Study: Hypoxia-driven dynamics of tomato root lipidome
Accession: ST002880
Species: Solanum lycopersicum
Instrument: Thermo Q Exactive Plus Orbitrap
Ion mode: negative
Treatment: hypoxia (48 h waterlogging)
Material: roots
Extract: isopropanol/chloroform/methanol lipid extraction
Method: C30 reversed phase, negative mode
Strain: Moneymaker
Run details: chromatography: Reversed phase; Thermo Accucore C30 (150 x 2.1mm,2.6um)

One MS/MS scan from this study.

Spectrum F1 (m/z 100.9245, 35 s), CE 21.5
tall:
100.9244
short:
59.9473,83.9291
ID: Likely inorganic or metal-containing ion. A better scan would help confirm this. The spectrum may be mixed.
